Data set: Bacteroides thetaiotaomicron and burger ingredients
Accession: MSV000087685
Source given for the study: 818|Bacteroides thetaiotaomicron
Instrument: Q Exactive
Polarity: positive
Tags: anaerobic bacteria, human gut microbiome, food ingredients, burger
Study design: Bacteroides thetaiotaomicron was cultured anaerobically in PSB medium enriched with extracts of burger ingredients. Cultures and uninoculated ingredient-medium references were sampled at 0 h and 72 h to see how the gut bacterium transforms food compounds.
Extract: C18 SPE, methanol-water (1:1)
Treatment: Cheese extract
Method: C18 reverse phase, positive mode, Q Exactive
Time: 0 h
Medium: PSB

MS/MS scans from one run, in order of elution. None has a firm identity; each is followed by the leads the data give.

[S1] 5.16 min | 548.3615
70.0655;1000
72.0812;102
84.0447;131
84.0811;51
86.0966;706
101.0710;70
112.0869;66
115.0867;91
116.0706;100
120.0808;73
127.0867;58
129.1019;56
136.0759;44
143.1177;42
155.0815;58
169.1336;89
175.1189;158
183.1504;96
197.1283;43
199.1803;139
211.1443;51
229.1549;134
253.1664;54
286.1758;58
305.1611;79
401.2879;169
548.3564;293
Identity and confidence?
Small ions: 86.0966 C5H12N+, 84.0447 C4H6NO+, 70.0655 C4H8N+. Possible markers: 86.0966 (leucine or isoleucine immonium), 70.0655 (proline immonium). No confident formula. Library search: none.

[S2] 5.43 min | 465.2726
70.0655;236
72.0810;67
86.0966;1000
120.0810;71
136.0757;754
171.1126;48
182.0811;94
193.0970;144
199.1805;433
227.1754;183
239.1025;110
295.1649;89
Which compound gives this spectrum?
Small ions: 136.0757 C8H10NO+, 86.0966 C5H12N+, 70.0655 C4H8N+. Possible markers: 136.0757 (tyrosine immonium), 86.0966 (leucine or isoleucine immonium), 70.0655 (proline immonium). No confident formula. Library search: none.

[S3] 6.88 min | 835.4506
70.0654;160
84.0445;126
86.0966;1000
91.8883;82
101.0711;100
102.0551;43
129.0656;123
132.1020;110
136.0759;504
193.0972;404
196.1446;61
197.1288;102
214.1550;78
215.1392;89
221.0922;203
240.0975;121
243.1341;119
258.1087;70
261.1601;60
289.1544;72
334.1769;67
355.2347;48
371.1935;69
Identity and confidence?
Small ions: 136.0759 C8H10NO+, 86.0966 C5H12N+, 70.0654 C4H8N+. Possible markers: 136.0759 (tyrosine immonium), 86.0966 (leucine or isoleucine immonium), 70.0654 (proline immonium). No confident formula. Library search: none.

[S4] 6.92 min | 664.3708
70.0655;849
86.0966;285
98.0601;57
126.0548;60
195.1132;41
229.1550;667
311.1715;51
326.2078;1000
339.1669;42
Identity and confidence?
Small ions: 126.0548 C6H8NO2+, 86.0966 C5H12N+, 70.0655 C4H8N+. Possible markers: 86.0966 (leucine or isoleucine immonium), 70.0655 (proline immonium). No confident formula. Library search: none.

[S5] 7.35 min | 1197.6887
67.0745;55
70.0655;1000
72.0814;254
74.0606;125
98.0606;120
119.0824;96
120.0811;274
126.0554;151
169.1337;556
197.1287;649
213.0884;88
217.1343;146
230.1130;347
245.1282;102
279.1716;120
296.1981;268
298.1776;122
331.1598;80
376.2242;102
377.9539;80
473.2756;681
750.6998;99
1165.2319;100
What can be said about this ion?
Small ions: 169.1337 C9H17N2O+, 120.0811 C8H10N+, 70.0655 C4H8N+. Possible markers: 120.0811 (phenylalanine immonium), 70.0655 (proline immonium). No confident formula. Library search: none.

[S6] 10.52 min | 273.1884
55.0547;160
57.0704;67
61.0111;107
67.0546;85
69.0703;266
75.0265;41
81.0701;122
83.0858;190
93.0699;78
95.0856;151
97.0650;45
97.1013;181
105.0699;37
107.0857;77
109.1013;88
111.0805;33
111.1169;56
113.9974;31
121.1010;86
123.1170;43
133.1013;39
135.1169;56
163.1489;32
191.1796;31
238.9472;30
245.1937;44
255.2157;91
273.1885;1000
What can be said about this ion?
Losses from the precursor: CO to 245.1937. Ranked ion formulas (unconfirmed): C15H29O2S+ 0.85. If C15H29O2S+: assigned ions: 97.1013 C7H13+, 95.0856 C7H11+, 83.0858 C6H11+, 81.0701 C6H9+, 69.0703 C5H9+, 55.0547 C4H7+. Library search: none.

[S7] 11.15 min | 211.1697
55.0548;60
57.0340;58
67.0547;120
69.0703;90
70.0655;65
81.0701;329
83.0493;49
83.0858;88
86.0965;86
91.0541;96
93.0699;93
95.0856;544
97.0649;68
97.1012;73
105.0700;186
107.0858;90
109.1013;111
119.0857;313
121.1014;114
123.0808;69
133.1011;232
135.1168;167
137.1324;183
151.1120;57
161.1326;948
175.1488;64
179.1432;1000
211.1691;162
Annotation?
Losses from the precursor: CH4O to 179.1432. Fragment formulas: 179.1432 C12H19O+, 161.1326 C12H17+, 133.1011 C10H13+, 105.0700 C8H9+, 95.0856 C7H11+, 81.0701 C6H9+. A weak lead: FA 12:2 methyl ester, C13H22O2, [M+H]+. (p = 0.53)

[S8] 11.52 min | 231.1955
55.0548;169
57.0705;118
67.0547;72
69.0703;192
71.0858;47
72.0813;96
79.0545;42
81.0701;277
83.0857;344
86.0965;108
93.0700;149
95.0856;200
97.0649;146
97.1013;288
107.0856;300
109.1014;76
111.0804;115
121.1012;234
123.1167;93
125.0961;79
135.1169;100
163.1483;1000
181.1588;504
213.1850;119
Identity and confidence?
Losses from the precursor: H2O to 213.1850. Small ions: 97.1013 C7H13+, 83.0857 C6H11+, 69.0703 C5H9+. No confident formula. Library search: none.

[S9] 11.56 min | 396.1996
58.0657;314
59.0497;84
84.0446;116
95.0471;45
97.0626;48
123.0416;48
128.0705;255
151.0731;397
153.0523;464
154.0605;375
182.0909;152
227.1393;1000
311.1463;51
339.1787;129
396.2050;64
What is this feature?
Small ions: 128.0705 C6H10NO2+, 84.0446 C4H6NO+, 58.0657 C3H8N+. No confident formula. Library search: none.

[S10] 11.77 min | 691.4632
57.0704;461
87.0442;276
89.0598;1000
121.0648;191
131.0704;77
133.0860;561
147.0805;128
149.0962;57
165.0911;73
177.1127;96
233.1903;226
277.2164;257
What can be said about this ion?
Tentatively Octoxynol-11, CC(C)(C)CC(C)(C)c1ccc(OCCOCCOCCOCCOCCOCCOCCOCCOCCOCCOCCO)cc1 (C36H66O12, [M+H]+). Likely class: Benzene and substituted derivatives. (p = 0.53).
Chance of each structure for C36H66O12 [M+H]+: Octoxynol-11, CC(C)(C)CC(C)(C)c1ccc(OCCOCCOCCOCCOCCOCCOCCOCCOCCOCCOCCO)cc1 (53%) | CCCCCCCCc1ccc(OCCOCCOCCOCCOCCOCCOCCOCCOCCOCCOCCO)cc1 (5%) | something else (42%)

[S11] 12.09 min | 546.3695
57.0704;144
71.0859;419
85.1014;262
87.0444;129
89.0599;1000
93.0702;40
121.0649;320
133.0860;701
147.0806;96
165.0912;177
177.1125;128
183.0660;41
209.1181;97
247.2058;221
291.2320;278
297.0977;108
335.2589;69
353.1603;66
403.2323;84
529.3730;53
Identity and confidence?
Small ions: 133.0860 C6H13O3+, 89.0599 C4H9O2+, 71.0859 C5H11+. Possible markers: 133.0860 (polyethylene glycol unit), 89.0599 (polyethylene glycol unit). No confident formula. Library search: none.
